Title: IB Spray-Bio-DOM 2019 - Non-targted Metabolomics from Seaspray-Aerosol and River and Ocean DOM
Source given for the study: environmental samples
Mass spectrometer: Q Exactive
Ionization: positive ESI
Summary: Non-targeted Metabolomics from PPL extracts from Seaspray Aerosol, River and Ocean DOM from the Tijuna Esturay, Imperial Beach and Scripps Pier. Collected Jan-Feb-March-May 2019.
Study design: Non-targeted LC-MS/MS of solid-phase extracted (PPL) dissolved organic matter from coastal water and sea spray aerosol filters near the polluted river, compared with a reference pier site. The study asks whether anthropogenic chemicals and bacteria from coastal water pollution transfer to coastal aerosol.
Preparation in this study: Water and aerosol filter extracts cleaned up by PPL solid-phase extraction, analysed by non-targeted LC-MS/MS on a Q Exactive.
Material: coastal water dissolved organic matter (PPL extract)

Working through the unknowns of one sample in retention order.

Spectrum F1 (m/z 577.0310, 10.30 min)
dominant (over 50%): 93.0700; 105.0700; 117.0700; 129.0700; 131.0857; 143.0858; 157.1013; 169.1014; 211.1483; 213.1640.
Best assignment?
By mass alone: 169.1014 C13H13+, 143.0858 C11H11+, 131.0857 C10H11+, 129.0700 C10H9+, 117.0700 C9H9+. Formula: undetermined. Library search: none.

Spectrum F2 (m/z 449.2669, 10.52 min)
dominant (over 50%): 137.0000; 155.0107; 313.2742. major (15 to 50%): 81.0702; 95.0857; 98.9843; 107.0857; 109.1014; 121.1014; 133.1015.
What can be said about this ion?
Tentative composition C22H42O7P+. Another ion of the same compound would help confirm this.

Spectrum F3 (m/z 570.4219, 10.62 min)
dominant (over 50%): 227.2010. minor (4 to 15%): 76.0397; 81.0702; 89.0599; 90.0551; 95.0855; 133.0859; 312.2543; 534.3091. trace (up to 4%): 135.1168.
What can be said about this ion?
Main product ions: 312.2543 C18H34NO3+, 227.2010 C14H27O2+. Likely formula C28H56O10 ([M+NH4]+, ion C28H60NO10+).
Chance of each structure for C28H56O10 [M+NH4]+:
- CCCCCCCCCCCC(=O)OCCOCCOCCOCCOCCOCCOCCOCCO 0.35
- none of these 0.65

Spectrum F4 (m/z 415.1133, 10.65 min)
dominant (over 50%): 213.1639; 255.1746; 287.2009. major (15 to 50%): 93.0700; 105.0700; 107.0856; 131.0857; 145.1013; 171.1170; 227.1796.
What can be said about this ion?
By mass alone: 145.1013 C11H13+, 131.0857 C10H11+, 107.0856 C8H11+, 105.0700 C8H9+, 93.0700 C7H9+. Formula: undetermined. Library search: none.

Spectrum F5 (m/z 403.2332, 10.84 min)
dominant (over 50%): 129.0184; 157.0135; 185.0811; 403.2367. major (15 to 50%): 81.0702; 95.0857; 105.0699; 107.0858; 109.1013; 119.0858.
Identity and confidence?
By mass alone: 157.0135 C6H5O5+, 129.0184 C5H5O4+, 109.1013 C8H13+, 95.0857 C7H11+, 81.0702 C6H9+. Formula: undetermined. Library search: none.

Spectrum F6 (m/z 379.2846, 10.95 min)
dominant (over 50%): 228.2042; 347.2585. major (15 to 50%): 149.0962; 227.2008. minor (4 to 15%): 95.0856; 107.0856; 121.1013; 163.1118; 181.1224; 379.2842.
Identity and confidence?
Precursor loses CH4O to 347.2585. Ion formula C23H39O4+; adduct and structure open.

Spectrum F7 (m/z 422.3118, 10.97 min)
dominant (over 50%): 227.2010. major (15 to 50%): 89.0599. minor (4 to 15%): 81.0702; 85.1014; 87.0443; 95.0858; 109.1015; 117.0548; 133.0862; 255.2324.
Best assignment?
Tentative composition C21H44NO7+.

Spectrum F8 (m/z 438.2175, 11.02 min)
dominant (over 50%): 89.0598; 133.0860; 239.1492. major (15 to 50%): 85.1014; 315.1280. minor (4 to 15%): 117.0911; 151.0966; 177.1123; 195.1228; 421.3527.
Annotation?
Likely formula C21H34Cl2O4 ([M+NH4]+, ion C21H38Cl2NO4+). Likely class: Benzene and substituted derivatives.
Chance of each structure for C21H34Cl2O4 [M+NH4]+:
- CCCCCCCCCc1cc(Cl)c(OCCOCCOCCO)c(Cl)c1 (in silico) 0.09
- CCCCCCCCCc1cc(Cl)cc(Cl)c1OCCOCCOCCO (in silico) 0.03
- none of these 0.88

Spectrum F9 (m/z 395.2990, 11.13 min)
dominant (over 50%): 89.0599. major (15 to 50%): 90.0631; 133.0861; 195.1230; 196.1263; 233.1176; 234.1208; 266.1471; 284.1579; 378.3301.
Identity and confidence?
By mass alone: 133.0861 C6H13O3+, 89.0599 C4H9O2+. Often a marker: 133.0861 (polyethylene glycol unit), 89.0599 (polyethylene glycol unit); isomers are possible. Formula: undetermined. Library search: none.

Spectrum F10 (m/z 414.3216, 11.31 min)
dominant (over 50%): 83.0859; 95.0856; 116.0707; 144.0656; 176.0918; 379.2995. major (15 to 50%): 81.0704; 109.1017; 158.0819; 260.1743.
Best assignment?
By mass alone: 144.0656 C6H10NO3+, 116.0707 C5H10NO2+, 95.0856 C7H11+, 83.0859 C6H11+, 81.0704 C6H9+. Formula: undetermined. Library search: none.

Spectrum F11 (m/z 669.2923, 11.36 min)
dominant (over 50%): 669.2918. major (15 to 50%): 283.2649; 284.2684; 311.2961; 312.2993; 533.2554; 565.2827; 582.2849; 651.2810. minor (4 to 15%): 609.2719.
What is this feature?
Precursor loses H2O to 651.2810, C2H4O2 to 609.2719. Tentative composition C37H41N4O8+. Likely class: Tetrapyrroles and derivatives.

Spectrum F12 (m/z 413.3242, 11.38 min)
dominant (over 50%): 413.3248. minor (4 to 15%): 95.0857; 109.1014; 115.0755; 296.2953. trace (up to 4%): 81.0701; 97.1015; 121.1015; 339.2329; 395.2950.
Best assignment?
Tentatively 2-[2-[2-(2-tetradecoxyethoxy)ethoxy]ethoxy]ethanol, CCCCCCCCCCCCCCOCCOCCOCCOCCO or a related isomer (C22H46O5, [M+Na]+). Likely class: Organooxygen compounds. Another ion of the same compound would help confirm this.

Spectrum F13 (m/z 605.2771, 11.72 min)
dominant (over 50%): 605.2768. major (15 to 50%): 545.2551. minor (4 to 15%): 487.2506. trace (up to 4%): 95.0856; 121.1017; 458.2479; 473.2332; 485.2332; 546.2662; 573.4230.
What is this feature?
Precursor loses C2H4O2 to 545.2551. By mass alone: 121.1017 C9H13+, 95.0856 C7H11+. Formula: undetermined. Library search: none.

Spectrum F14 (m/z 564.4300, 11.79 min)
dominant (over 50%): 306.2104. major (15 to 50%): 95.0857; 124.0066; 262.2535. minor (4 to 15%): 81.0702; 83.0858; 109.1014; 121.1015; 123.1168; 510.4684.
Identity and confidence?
By mass alone: 123.1168 C9H15+, 109.1014 C8H13+, 95.0857 C7H11+, 83.0858 C6H11+, 81.0702 C6H9+. Formula candidates: C30H62NO6S+ (score 0.84, explains 89%). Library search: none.

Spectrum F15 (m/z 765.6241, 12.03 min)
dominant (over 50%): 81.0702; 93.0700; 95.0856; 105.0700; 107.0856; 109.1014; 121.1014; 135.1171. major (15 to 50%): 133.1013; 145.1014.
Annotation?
By mass alone: 135.1171 C10H15+, 121.1014 C9H13+, 105.0700 C8H9+, 95.0856 C7H11+, 81.0702 C6H9+. Formula: undetermined. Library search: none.

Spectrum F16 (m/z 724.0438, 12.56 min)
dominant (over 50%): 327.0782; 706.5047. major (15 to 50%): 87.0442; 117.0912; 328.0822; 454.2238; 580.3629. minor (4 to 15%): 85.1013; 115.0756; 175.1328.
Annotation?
By mass alone: 117.0912 C6H13O2+, 115.0756 C6H11O2+, 87.0442 C4H7O2+, 85.1013 C6H13+. Formula: undetermined. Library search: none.

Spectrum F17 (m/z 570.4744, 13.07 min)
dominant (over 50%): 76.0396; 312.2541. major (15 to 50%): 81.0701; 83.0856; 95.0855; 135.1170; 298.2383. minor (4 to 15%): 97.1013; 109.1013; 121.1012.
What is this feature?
Likely formula C33H63NO6 ([M+H]+, ion C33H64NO6+). Likely class: Carboxylic acids and derivatives.

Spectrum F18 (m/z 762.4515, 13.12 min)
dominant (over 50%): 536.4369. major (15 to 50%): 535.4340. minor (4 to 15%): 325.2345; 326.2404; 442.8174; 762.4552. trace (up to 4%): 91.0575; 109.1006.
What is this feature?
Ion formula C37H70NaO12S+; adduct and structure open. The selected precursor is its M+1 isotope peak.
